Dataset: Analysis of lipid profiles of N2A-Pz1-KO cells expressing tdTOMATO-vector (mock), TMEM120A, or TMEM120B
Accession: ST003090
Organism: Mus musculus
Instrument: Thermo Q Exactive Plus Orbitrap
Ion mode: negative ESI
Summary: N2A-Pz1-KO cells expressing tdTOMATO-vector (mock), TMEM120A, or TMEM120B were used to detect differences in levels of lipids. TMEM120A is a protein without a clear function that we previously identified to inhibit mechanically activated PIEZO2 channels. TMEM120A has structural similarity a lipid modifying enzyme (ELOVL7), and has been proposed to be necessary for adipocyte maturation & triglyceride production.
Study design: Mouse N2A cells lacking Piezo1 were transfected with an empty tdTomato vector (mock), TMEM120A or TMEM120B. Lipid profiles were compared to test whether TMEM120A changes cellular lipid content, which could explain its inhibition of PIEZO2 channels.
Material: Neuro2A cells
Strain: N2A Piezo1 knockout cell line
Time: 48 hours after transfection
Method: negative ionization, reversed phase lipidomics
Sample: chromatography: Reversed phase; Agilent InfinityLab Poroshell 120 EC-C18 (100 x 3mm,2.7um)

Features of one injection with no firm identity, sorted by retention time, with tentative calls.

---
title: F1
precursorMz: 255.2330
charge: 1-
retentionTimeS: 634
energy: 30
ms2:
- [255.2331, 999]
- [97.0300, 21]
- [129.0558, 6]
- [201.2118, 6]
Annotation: Ion formula probably C16H31O2-.

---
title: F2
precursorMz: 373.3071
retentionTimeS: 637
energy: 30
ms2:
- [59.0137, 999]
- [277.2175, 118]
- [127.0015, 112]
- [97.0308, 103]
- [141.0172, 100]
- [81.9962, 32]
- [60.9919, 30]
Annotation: Small ions: 59.0137 C2H3O2-. Tentative formulas, best first: C20H41N2O4- (score 0.24, explains 50%). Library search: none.

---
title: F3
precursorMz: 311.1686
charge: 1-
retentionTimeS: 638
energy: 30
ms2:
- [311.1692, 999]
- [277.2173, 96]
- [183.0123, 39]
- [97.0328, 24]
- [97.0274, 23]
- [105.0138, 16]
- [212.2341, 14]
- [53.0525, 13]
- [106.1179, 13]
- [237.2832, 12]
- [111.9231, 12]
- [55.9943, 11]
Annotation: Ion formula probably C17H27O3S-. This spectrum alone may not be enough to confirm it.

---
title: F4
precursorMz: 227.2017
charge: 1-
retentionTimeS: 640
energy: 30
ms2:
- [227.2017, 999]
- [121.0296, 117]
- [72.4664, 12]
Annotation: The ion is C14H27O2-. A better scan would help confirm this.

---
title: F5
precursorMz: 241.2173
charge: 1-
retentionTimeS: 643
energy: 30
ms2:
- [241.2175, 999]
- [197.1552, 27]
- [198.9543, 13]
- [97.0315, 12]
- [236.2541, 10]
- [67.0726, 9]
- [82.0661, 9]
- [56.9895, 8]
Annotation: Ion formula probably C15H29O2-.

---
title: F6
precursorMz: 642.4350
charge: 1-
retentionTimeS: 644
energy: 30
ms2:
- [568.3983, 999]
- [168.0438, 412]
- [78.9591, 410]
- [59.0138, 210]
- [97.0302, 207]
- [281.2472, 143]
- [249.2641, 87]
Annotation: Tentative formulas, best first: C31H65NO10P- (score 0.66, explains 92%). Under C31H65NO10P-: main product ions: 568.3983 C28H59NO8P-, 281.2472 C18H33O2-, 168.0438 C4H11NO4P-, 97.0302 C5H5O2-, 78.9591 O3P-, 59.0138 C2H3O2-. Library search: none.

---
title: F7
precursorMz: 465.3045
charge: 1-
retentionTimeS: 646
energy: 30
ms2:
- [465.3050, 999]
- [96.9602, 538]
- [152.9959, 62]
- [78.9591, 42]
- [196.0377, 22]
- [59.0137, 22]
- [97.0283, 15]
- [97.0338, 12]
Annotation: Tentative formulas, best first: C27H45O4S- (score 0.29, explains 48%). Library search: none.

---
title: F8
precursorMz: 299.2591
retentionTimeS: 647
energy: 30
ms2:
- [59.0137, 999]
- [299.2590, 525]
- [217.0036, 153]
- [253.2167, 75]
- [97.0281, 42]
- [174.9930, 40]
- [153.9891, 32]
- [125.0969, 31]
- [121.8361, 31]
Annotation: C18H35O3-; most likely C18H36O3 as [M-H]-. No structure assigned.
Structure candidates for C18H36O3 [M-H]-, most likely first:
3-hydroxyoctadecanoate, CCCCCCCCCCCCCCCC(O)CC(=O)O (16%)
other (84%)
Peak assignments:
59.0137 C2H3O2-
253.2167 C16H29O2- (C2H6O lost)
299.2590 C18H35O3- (precursor)
